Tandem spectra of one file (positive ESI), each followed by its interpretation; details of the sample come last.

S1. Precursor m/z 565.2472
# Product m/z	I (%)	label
509.1855	100	C25H35O7P2+
223.0519	67	C11H12O3P+
453.1220	67	C21H27O7P2+
279.1142	61	C15H20O3P+
271.2056	44	C19H27O+
565.2487	34	precursor
215.1431	31	C15H19O+
335.1765	22	C19H28O3P+
397.0602	15	C17H19O7P2+
377.0908	11	C15H23O7P2+
Tentative composition C29H43O7P2+. Retention time: 37.7 min.

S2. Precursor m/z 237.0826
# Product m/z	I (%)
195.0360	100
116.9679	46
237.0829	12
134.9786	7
Probably not a sample metabolite as such: calcium adduct ion, CaC8H21O3S+. Retention time: 37.8 min.

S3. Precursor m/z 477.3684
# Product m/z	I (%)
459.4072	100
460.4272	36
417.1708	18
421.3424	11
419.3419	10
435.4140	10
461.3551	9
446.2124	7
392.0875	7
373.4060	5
Tentative composition C28H49N2O4+. A better scan would help confirm this. Retention time: 37.9 min.

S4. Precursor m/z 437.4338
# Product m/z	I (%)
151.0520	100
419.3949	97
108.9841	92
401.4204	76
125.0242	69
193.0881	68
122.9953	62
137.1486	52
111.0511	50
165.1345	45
Ion formula C29H57O2+; adduct and structure open. A better scan would help confirm this. Much of the strong signal is not assigned to this ion. Retention time: 38.0 min.

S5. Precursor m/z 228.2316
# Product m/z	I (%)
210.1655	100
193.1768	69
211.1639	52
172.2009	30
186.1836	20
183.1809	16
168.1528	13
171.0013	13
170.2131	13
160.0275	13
Tentative composition C14H30NO+. A better scan would help confirm this. Much of the strong signal is not assigned to this ion. Retention time: 38.0 min.

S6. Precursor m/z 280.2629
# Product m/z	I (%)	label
263.2369	100	C18H31O+
245.2262	83	C18H29+
280.2631	80	precursor
95.0852	28	C7H11+
109.1009	27	C8H13+
123.1168	16	C9H15+
161.1324	16
149.1323	14	C11H17+
133.1010	14	C10H13+
163.1481	13	C12H19+
Likely the lipid FA 18:2 amide (C18H33NO, [M+H]+). Retention time: 38.1 min.

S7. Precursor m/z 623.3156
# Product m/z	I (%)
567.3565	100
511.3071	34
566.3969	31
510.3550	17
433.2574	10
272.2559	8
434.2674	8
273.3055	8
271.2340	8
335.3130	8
Tentative composition C33H51O7P2+. What was isolated is the M+2 isotope of that ion. Retention time: 38.1 min.

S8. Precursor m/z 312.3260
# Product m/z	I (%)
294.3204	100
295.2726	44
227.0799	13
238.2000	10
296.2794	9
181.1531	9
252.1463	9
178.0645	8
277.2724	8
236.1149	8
Tentative composition C20H42NO+. A better scan would help confirm this. Much of the strong signal is not assigned to this ion. Retention time: 38.2 min.

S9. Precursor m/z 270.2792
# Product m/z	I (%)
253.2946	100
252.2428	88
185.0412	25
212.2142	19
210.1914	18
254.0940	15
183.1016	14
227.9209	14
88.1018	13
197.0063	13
Tentative composition C17H36NO+. A better scan would help confirm this. Much of the strong signal is not assigned to this ion. Retention time: 38.2 min.

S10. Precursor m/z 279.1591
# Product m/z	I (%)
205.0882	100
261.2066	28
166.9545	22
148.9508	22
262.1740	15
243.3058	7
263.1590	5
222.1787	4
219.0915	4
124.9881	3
Ion formula C16H23O4+; adduct and structure open. A better scan would help confirm this. Much of the strong signal is not assigned to this ion. Retention time: 38.2 min.

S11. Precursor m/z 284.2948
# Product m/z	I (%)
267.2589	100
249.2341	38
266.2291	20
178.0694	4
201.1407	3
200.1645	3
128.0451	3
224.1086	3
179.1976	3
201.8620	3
Tentative composition C18H38NO+. Much of the strong signal is not assigned to this ion. Retention time: 38.4 min.

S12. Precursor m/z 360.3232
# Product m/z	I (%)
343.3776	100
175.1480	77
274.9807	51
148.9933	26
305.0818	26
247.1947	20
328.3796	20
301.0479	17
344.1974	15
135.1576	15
Tentative composition C22H43NNaO+. Another ion of the same compound would help confirm this. Retention time: 38.4 min.

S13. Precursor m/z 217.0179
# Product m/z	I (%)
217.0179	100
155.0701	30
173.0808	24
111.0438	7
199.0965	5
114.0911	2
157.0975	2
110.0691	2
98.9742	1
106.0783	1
Fragments with one fitting formula: 111.0438 C6H7O2+. Retention time: 38.4 min.

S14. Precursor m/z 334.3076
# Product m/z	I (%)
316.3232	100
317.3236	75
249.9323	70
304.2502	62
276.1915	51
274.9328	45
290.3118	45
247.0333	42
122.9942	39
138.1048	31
Tentative composition C20H41NNaO+. Another ion of the same compound would help confirm this. Retention time: 38.6 min.

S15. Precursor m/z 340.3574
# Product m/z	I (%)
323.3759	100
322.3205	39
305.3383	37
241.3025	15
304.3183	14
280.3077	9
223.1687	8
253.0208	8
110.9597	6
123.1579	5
Tentative composition C22H46NO+. A better scan would help confirm this. Retention time: 38.6 min.

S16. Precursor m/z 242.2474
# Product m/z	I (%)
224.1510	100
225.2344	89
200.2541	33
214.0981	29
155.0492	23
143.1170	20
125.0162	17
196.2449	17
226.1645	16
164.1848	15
Tentative composition C15H32NO+. A better scan would help confirm this. Much of the strong signal is not assigned to this ion. Retention time: 38.7 min.

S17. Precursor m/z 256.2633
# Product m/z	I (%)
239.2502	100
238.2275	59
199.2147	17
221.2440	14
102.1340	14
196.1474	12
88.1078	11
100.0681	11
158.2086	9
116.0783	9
Tentative composition C16H34NO+. Much of the strong signal is not assigned to this ion. Retention time: 38.8 min.

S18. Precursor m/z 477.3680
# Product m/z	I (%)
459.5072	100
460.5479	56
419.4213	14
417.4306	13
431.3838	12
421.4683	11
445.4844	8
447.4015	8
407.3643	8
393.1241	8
Tentative composition C28H49N2O4+. A better scan would help confirm this. Much of the strong signal is not assigned to this ion. Retention time: 38.9 min.

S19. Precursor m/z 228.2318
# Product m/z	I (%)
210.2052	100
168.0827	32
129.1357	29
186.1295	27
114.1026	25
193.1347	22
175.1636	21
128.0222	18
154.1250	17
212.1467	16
Tentative composition C14H30NO+. A better scan would help confirm this. Much of the strong signal is not assigned to this ion. Retention time: 39.0 min.

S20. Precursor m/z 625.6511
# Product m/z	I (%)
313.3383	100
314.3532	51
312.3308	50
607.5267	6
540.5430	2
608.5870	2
Tentative composition C40H83N2O2+. What was isolated is the M+2 isotope of that ion. Retention time: 39.1 min.

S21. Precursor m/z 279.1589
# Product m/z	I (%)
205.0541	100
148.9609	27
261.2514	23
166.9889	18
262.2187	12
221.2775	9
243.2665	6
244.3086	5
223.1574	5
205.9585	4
Ion formula C16H23O4+; adduct and structure open. A better scan would help confirm this. Much of the strong signal is not assigned to this ion. Retention time: 39.2 min.

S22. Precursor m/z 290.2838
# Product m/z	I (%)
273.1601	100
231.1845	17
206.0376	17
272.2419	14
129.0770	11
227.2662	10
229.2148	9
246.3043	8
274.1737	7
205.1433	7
Tentative composition C20H36N+. Much of the strong signal is not assigned to this ion. Retention time: 39.2 min.

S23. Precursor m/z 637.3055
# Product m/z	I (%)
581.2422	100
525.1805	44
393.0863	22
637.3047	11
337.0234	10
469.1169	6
Precursor loses C4H8 to 581.2422. Tentative formulas, best first: C29H49O15+ (score 0.85, explains 80%). If right, neutral C29H48O15, [M+H]+. Under C29H49O15+: fragment formulas: 581.2422 C25H41O15+, 525.1805 C21H33O15+, 469.1169 C17H25O15+, 393.0863 C11H21O15+, 337.0234 C7H13O15+. Retention time: 39.3 min.

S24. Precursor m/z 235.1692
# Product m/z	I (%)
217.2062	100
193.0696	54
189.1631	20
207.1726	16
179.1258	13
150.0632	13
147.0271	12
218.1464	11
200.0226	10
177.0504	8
Precursor loses CH2O2 to 189.1631. Retention time: 39.4 min.

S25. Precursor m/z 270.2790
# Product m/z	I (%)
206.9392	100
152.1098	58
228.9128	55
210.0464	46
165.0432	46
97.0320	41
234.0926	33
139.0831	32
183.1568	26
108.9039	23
Tentative composition C17H36NO+. A better scan would help confirm this. Much of the strong signal is not assigned to this ion. Retention time: 39.4 min.

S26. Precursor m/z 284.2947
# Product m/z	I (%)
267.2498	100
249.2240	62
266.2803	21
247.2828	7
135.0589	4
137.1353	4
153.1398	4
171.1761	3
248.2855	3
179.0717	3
Tentative composition C18H38NO+. Much of the strong signal is not assigned to this ion. Retention time: 39.4 min.

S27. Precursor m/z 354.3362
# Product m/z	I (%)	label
284.3311	100	C19H42N+
103.0752	7	C5H11O2+
102.0548	2
Ion C22H44NO2+, likely [M+H]+ of C22H43NO2; structure open. Retention time: 39.6 min.

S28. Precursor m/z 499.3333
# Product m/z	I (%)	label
443.2707	100	C27H40O3P+
499.3333	15	precursor
387.2079	14	C23H32O3P+
Tentative composition C31H48O3P+. Retention time: 39.6 min.

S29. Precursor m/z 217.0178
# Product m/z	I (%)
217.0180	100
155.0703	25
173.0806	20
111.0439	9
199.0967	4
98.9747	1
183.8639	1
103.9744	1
Fragments with one fitting formula: 111.0439 C6H7O2+. Retention time: 39.6 min.

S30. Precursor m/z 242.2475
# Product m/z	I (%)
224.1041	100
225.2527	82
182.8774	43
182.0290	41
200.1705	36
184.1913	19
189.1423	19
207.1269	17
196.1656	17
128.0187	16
Tentative composition C15H32NO+. A better scan would help confirm this. Much of the strong signal is not assigned to this ion. Retention time: 39.8 min.

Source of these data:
Sample origin: Homo sapiens
MS platform: LTQ Orbitrap Velos
Sample metadata: time: 18 hours; method: lipidomics, positive mode; treatment: MERS-CoV delta4b mutant infection; material: Calu-3 2B4 cells
Project: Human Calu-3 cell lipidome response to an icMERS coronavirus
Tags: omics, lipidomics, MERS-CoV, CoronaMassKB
